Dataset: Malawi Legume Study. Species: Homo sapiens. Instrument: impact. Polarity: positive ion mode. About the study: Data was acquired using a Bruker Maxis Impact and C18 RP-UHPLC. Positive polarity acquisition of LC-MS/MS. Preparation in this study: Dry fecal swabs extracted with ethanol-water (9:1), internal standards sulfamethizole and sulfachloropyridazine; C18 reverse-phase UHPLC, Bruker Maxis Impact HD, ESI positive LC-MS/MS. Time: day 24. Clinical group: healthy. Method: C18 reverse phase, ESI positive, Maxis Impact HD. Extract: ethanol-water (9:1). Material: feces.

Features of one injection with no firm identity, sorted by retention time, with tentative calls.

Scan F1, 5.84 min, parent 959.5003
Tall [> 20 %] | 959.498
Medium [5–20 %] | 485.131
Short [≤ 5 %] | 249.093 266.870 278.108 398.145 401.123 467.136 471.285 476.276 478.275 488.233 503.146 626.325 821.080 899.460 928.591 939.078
Likely formula C49H76O17 ([M+Na]+, ion C49H76NaO17+). Likely class: Prenol lipids. This ion alone may not settle the call.
Peaks:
- 959.498 C49H76NaO17+ (precursor)
- 471.285 C30H40NaO3+
- 249.093 C8H18NaO7+

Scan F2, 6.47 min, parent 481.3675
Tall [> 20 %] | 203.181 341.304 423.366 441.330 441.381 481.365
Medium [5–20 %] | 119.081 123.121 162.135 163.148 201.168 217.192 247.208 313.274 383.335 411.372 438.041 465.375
Tentative composition C30H50NaO3+. This scan alone may not settle the call.

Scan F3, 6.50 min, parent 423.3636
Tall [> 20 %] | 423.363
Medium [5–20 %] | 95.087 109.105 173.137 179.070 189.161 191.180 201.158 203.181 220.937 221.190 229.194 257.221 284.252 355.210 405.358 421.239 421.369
Tentative composition C30H47O+.

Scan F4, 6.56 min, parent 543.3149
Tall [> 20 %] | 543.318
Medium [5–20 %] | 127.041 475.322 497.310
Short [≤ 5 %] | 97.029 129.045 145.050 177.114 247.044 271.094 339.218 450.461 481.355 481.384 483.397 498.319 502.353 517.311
Losses from the precursor: CH2O2 to 497.310. Fragments with one fitting formula: 129.045 C8H5N2+. No confident formula. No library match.

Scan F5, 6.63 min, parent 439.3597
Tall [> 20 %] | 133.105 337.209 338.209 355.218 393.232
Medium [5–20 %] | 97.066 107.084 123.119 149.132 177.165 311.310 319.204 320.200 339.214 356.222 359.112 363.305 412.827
Tentative composition C30H47O2+. This scan alone may not settle the call. Much of the strong signal is not assigned to this ion.

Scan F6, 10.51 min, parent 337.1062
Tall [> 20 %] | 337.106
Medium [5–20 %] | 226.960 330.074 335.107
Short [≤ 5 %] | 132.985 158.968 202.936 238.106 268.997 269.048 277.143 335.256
Tentative composition C18H18NaO5+. This scan alone may not settle the call.
